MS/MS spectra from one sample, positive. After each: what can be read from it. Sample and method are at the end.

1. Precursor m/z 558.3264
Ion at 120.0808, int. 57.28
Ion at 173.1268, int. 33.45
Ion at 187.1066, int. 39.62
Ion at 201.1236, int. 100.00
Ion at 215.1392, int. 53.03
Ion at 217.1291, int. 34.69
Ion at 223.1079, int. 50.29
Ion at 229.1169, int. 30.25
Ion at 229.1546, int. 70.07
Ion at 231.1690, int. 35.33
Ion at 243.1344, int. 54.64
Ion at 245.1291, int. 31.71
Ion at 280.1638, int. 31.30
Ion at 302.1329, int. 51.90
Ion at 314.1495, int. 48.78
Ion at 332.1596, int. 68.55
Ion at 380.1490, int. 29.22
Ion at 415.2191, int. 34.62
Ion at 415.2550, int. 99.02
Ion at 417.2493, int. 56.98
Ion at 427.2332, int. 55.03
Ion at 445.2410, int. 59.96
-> Small ions: 120.0808 C8H10N+. No formula scored well. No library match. tR 238 s.

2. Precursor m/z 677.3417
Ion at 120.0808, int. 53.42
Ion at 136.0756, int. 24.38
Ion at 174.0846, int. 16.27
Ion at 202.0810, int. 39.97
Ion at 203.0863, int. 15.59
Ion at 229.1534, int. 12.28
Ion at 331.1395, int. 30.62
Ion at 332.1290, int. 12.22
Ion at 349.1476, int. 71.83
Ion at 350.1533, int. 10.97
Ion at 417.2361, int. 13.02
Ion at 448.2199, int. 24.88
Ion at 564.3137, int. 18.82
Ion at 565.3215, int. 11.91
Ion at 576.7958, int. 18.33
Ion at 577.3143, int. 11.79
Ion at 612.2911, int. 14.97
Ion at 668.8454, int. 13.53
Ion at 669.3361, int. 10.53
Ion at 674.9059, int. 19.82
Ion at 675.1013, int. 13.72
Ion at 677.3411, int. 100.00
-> Small ions: 136.0756 C8H10NO+, 120.0808 C8H10N+. No formula scored well. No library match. tR 271 s.

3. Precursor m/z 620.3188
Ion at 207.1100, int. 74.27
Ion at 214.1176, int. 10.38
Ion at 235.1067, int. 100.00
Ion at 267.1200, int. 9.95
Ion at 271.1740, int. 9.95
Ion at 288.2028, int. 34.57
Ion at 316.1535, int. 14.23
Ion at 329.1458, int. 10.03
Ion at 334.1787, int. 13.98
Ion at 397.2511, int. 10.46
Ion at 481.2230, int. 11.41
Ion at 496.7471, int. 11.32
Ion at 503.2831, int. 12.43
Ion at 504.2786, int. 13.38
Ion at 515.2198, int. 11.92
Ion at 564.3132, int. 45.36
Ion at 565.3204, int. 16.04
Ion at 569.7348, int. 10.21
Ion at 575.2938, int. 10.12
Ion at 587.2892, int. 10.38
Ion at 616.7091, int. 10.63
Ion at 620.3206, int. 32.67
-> Neutral losses: CH3NO to 575.2938. No formula scored well. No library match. tR 272 s.

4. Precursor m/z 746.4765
Ion at 147.1022, int. 11.93
Ion at 185.1267, int. 41.28 = C9H17N2O2+
Ion at 196.0798, int. 12.12 = C6H14NO6+
Ion at 284.1981, int. 71.88
Ion at 285.1992, int. 16.66
Ion at 313.1607, int. 14.59
Ion at 337.2696, int. 12.31
Ion at 350.2061, int. 14.29
Ion at 370.6788, int. 11.83
Ion at 397.2800, int. 100.00 = C20H37N4O4+
Ion at 398.2848, int. 25.56
Ion at 468.3190, int. 22.83 = C28H42N3O3+
Ion at 510.3633, int. 47.34
Ion at 510.4290, int. 12.50
Ion at 511.3553, int. 15.82
Ion at 512.4617, int. 13.07
Ion at 605.5493, int. 14.67
Ion at 609.8212, int. 11.36
Ion at 614.3254, int. 11.65 = C32H46N4O8+•
Ion at 702.7014, int. 12.50
Ion at 742.7762, int. 14.29
Ion at 743.1958, int. 18.85
-> Ion formula probably C38H64N7O8+. tR 285 s.
Structure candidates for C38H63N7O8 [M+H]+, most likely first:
- CCC(C)C(NC(=O)C(CC(C)C)NC(=O)C(NC(=O)C(CC(C)C)NC(=O)C(C)N)C(C)C)C(=O)NC(C)C(=O)NC(Cc1ccccc1)C(=O)O: 0.19
- other: 0.81

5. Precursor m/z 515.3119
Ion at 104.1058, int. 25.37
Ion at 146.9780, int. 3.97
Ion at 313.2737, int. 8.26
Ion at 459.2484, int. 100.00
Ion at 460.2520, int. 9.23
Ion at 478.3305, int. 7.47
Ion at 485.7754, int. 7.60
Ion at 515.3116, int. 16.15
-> Neutral losses: C4H8 to 459.2484. Small ions: 104.1058 C5H14NO+. No formula scored well. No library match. tR 405 s.

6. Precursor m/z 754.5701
Ion at 111.0781, int. 11.35
Ion at 184.0722, int. 62.30
Ion at 269.2282, int. 11.83
Ion at 292.2990, int. 12.00 = C20H38N+
Ion at 331.2850, int. 13.05 = C22H37NO+•
Ion at 333.3146, int. 12.88 = C23H41O+
Ion at 337.2703, int. 21.50 = C21H37O3+
Ion at 338.2739, int. 32.52
Ion at 339.2877, int. 35.25 = C21H39O3+
Ion at 361.2740, int. 69.73
Ion at 362.2747, int. 28.59
Ion at 363.2833, int. 31.32
Ion at 365.1267, int. 17.07
Ion at 365.3122, int. 15.22
Ion at 387.2923, int. 12.08 = C28H37N+•
Ion at 390.2758, int. 18.03
Ion at 589.5514, int. 11.60 = C39H73O3+ loss of C4H8NO4P
Ion at 613.5581, int. 100.00
Ion at 614.5645, int. 28.42
Ion at 615.5800, int. 16.91
Ion at 709.5219, int. 12.24
Ion at 710.5182, int. 20.62 = C41H75O7P+•
-> Ion formula C43H81NO7P+; adduct and structure open. Class: Glycerophospholipids. tR 432 s.

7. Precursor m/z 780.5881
Ion at 104.1081, int. 6.73
Ion at 105.0657, int. 8.34
Ion at 111.1183, int. 7.20
Ion at 184.0736, int. 100.00
Ion at 213.1600, int. 6.20
Ion at 294.3122, int. 7.34 = C20H40N+
Ion at 335.3311, int. 6.15 = C23H43O+
Ion at 337.2743, int. 12.63
Ion at 361.2721, int. 32.91 = C23H37O3+
Ion at 362.2783, int. 16.46
Ion at 363.2937, int. 12.16
Ion at 389.3026, int. 30.18 = C25H41O3+
Ion at 390.3065, int. 11.21
Ion at 392.2891, int. 28.47 = C20H43NO4P+
Ion at 420.3102, int. 7.78 = C25H42NO4+
Ion at 537.2444, int. 8.39
Ion at 628.3488, int. 7.97
Ion at 633.8530, int. 8.11
Ion at 639.5834, int. 8.49
Ion at 640.5766, int. 6.10 = C39H79NO3P+ loss of C6H4O4
Ion at 641.5905, int. 12.30
Ion at 642.6016, int. 6.73
-> Ion formula probably C45H83NO7P+. tR 450 s.

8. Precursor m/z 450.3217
Ion at 98.9920, int. 10.39
Ion at 107.0822, int. 8.84
Ion at 113.0560, int. 8.84
Ion at 141.0889, int. 6.11
Ion at 144.0978, int. 7.66
Ion at 169.0253, int. 9.20
Ion at 173.1321, int. 100.00 = C13H17+
Ion at 185.1326, int. 14.49 = C14H17+
Ion at 210.9661, int. 6.38
Ion at 228.9797, int. 7.66
Ion at 255.2302, int. 8.94 = C16H31O2+ loss of C10H13NO3
Ion at 257.2138, int. 6.74
Ion at 280.2990, int. 6.02 = C19H38N+ loss of C7H6O5
Ion at 298.3091, int. 5.74 = C19H40NO+ loss of C7H4O4
Ion at 312.2971, int. 6.65
Ion at 315.9583, int. 9.66
Ion at 326.1196, int. 7.66
Ion at 340.2916, int. 6.56
Ion at 348.2267, int. 5.56
Ion at 359.0536, int. 8.02
Ion at 375.9234, int. 5.47
Ion at 386.2509, int. 6.84
-> Ion formula probably C26H44NO5+. A better scan would help confirm this. tR 451 s.

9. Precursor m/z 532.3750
Ion at 91.0512, int. 5.15
Ion at 104.1068, int. 11.69 = C5H14NO+
Ion at 146.9802, int. 9.51 = C2H5NaO4P+
Ion at 174.1288, int. 5.09
Ion at 205.1003, int. 5.88
Ion at 220.1351, int. 5.62
Ion at 231.1262, int. 5.02
Ion at 233.1667, int. 4.95
Ion at 234.0177, int. 6.81
Ion at 239.9338, int. 5.75
Ion at 240.0956, int. 5.48
Ion at 246.9875, int. 5.15
Ion at 259.1300, int. 5.48
Ion at 320.2973, int. 4.89
Ion at 471.2919, int. 40.82
Ion at 472.2458, int. 9.51
Ion at 472.2950, int. 13.67
Ion at 473.3002, int. 100.00 = C23H47NaO6P+ loss of C3H9N
Ion at 473.3873, int. 5.02
Ion at 474.3032, int. 25.22
Ion at 475.2924, int. 8.39
Ion at 499.3684, int. 5.15
-> A weak lead: LPC O-18:0, C26H56NO6P, [M+Na]+. A better scan would help confirm this. tR 458 s.

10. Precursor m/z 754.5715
Ion at 119.0850, int. 8.49 = C9H11+
Ion at 184.0729, int. 100.00
Ion at 185.0748, int. 8.34
Ion at 203.1798, int. 7.75
Ion at 307.2987, int. 8.04 = C21H39O+
Ion at 313.2714, int. 7.03 = C19H37O3+
Ion at 337.2708, int. 31.47 = C21H37O3+
Ion at 338.2713, int. 8.01
Ion at 339.2870, int. 46.46 = C21H39O3+
Ion at 361.2739, int. 48.07
Ion at 362.2758, int. 33.64
Ion at 363.2884, int. 39.58 = C23H39O3+
Ion at 364.2905, int. 13.21
Ion at 365.3017, int. 16.09 = C23H41O3+
Ion at 388.2909, int. 6.47
Ion at 390.2764, int. 11.22
Ion at 392.2929, int. 10.59 = C27H38NO+
Ion at 611.5359, int. 8.72 = C41H71O3+ loss of C2H10NO4P
Ion at 613.5521, int. 56.88 = C41H73O3+ loss of C2H8NO4P
Ion at 614.5527, int. 27.00
Ion at 615.5673, int. 8.49 = C41H75O3+ loss of C2H6NO4P
Ion at 709.5010, int. 6.47
-> Ion formula probably C43H81NO7P+. Class: Glycerophospholipids. tR 463 s.

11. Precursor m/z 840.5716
Ion at 120.0791, int. 4.87 = C8H10N+
Ion at 147.1459, int. 4.15
Ion at 165.1549, int. 3.64
Ion at 184.0718, int. 100.00
Ion at 185.0755, int. 3.73
Ion at 203.1872, int. 3.85
Ion at 228.1325, int. 4.06
Ion at 246.0911, int. 4.74 = C17H12NO+
Ion at 265.2462, int. 4.02
Ion at 267.2585, int. 3.94
Ion at 273.1736, int. 3.64
Ion at 448.7232, int. 3.77
Ion at 577.5140, int. 10.29 = C37H69O4+
Ion at 610.4355, int. 3.43
Ion at 653.5471, int. 10.58
Ion at 653.7481, int. 4.28
Ion at 654.5471, int. 9.31
Ion at 655.5638, int. 26.93 = C43H75O4+ loss of C3H8NO6P
Ion at 656.5638, int. 9.23
Ion at 657.5079, int. 4.87
Ion at 657.5713, int. 3.51
Ion at 837.5997, int. 7.83
-> Likely formula C46H82NO10P ([M+H]+, ion C46H83NO10P+). Class: Glycerophospholipids. tR 488 s.

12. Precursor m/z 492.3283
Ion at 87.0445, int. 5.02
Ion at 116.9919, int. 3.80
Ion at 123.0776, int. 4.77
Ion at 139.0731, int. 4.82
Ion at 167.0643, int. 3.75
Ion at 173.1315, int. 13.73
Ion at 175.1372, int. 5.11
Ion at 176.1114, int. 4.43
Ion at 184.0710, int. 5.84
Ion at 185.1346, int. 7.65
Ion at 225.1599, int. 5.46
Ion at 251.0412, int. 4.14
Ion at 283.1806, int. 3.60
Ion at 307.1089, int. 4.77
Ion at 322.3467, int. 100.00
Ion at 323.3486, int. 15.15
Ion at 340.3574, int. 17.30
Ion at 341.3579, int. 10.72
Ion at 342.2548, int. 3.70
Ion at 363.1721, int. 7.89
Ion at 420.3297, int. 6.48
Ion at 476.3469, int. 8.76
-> Ion formula probably C28H46NO6+. A better scan would help confirm this. tR 500 s.

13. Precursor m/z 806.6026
Ion at 146.9819, int. 5.45
Ion at 184.0727, int. 100.00
Ion at 185.0744, int. 5.18
Ion at 361.2731, int. 11.98 = C23H37O3+
Ion at 362.2690, int. 5.29 = C22H36NO3+
Ion at 387.2888, int. 3.12
Ion at 389.3048, int. 3.50
Ion at 446.3334, int. 5.86
Ion at 625.5106, int. 6.54
Ion at 626.5207, int. 3.43
Ion at 749.5076, int. 10.10
Ion at 802.6686, int. 3.90
Ion at 803.6736, int. 3.67
-> Ion formula probably C47H85NO7P+. Class: Glycerophospholipids. A better scan would help confirm this. tR 522 s.

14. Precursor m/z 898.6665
Ion at 86.0927, int. 6.84
Ion at 184.0740, int. 100.00
Ion at 185.0811, int. 9.41
Ion at 186.0731, int. 7.64
Ion at 201.1604, int. 8.17
Ion at 447.2379, int. 6.93
Ion at 577.3854, int. 9.33
Ion at 605.4708, int. 7.01
Ion at 610.2881, int. 9.59
Ion at 613.4233, int. 7.64
Ion at 615.5574, int. 6.48
Ion at 695.6390, int. 10.48
Ion at 715.5918, int. 9.50
Ion at 771.4164, int. 13.15
Ion at 839.5971, int. 26.29
Ion at 840.6026, int. 22.20 = C51H85O7P+•
Ion at 841.6166, int. 38.28
Ion at 843.6445, int. 7.64
Ion at 866.6857, int. 7.55
Ion at 895.7159, int. 9.86
Ion at 896.1440, int. 7.10
Ion at 898.6653, int. 56.93 = precursor
-> Ion formula probably C54H93NO7P+. tR 524 s.

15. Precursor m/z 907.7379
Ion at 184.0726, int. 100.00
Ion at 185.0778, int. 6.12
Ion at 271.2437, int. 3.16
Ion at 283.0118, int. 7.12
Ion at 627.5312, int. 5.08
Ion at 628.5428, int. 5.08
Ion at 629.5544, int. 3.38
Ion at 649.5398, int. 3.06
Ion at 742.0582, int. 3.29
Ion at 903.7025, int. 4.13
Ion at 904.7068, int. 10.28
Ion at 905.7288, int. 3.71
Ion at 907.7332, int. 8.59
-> Likely the lipid PC O-46:5 (C54H100NO7P, [M+H]+). The selected precursor is its M+1 isotope peak. tR 539 s.

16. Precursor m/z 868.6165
Ion at 146.9815, int. 9.47 = C2H5NaO4P+
Ion at 162.9518, int. 6.98
Ion at 184.0715, int. 100.00
Ion at 185.0751, int. 8.92
Ion at 260.0500, int. 7.90
Ion at 359.2276, int. 6.16
Ion at 472.2609, int. 5.70
Ion at 492.1475, int. 5.61
Ion at 542.3107, int. 5.61
Ion at 552.1776, int. 6.43
Ion at 604.5243, int. 12.50
Ion at 605.5480, int. 9.28
Ion at 606.5607, int. 18.65 = C42H72NO+
Ion at 607.5588, int. 5.88
Ion at 642.2576, int. 8.18
Ion at 725.6254, int. 5.98
Ion at 812.6658, int. 6.43
Ion at 813.5779, int. 21.88 = C49H82O7P+ loss of CH6NNa
Ion at 852.6645, int. 6.62
Ion at 864.6417, int. 6.25
Ion at 866.6676, int. 9.74
Ion at 868.6112, int. 7.26 = precursor
-> Ion formula probably C50H88NNaO7P+. This ion alone may not settle the call. tR 561 s.

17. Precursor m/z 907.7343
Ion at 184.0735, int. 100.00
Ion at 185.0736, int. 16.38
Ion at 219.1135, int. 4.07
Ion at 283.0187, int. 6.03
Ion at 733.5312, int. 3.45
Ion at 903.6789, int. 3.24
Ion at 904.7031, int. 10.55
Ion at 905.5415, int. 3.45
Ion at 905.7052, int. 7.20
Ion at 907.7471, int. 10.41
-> Likely the lipid PC O-46:5 (C54H100NO7P, [M+H]+). The selected precursor is its M+1 isotope peak. tR 574 s.

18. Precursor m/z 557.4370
Ion at 276.2224, int. 2.88
Ion at 311.2914, int. 8.07 = C20H39O2+
Ion at 312.3515, int. 3.19
Ion at 394.3398, int. 4.98
Ion at 493.0717, int. 4.15
Ion at 557.4335, int. 100.00 = precursor
-> Ion formula probably C30H62NaO7+. This ion alone may not settle the call. tR 602 s.

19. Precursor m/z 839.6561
Ion at 81.0671, int. 9.10
Ion at 86.1008, int. 9.28
Ion at 104.1035, int. 7.61
Ion at 111.1179, int. 7.52
Ion at 146.9798, int. 8.64
Ion at 149.1298, int. 8.91
Ion at 176.1365, int. 6.87
Ion at 184.0722, int. 100.00
Ion at 208.0076, int. 12.62
Ion at 233.1732, int. 9.28 = C12H25O4+
Ion at 383.2539, int. 6.22
Ion at 389.3001, int. 6.68
Ion at 431.1895, int. 6.59
Ion at 569.2424, int. 7.15
Ion at 653.5513, int. 15.04
Ion at 654.5711, int. 9.56
Ion at 655.5725, int. 6.04
Ion at 783.5468, int. 7.34
Ion at 785.5396, int. 14.11
Ion at 835.6116, int. 5.94
Ion at 836.6634, int. 12.07
Ion at 837.6702, int. 9.01
-> Ion formula probably C48H92N2O7P+. This ion alone may not settle the call. tR 632 s.

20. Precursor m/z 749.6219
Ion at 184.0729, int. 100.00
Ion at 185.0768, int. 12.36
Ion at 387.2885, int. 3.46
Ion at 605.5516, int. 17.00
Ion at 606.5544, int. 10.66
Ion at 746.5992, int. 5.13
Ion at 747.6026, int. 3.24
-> Likely the lipid PC O-34:0 (C42H86NO7P, [M+H]+). The selected precursor is its M+1 isotope peak. tR 633 s.

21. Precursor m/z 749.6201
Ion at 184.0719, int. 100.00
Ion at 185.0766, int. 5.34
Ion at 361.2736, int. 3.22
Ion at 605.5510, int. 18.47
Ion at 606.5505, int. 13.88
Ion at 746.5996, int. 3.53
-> Ion formula probably C42H87NO7P+. The selected precursor is its M+1 isotope peak. tR 662 s.

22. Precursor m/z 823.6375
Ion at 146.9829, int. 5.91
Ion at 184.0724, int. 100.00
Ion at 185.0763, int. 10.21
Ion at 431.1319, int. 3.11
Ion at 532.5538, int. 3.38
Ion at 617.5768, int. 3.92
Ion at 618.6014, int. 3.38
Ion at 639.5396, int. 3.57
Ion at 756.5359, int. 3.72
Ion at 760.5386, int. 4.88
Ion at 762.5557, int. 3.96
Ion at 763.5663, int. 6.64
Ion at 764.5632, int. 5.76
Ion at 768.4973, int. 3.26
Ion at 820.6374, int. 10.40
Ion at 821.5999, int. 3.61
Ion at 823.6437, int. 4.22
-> Likely the lipid PC O-40:5 (C48H88NO7P, [M+H]+). The selected precursor is its M+1 isotope peak. tR 728 s.

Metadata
Species: Homo sapiens
Instrument: maXis
Preparation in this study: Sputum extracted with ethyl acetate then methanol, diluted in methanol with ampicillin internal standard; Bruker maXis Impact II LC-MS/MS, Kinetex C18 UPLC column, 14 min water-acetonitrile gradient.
Extract: ethyl acetate and methanol
Method: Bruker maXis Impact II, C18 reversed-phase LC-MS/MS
Clinical group: cystic fibrosis
Material: sputum
Dataset: Longitudinal CF Sputum Samples
MassIVE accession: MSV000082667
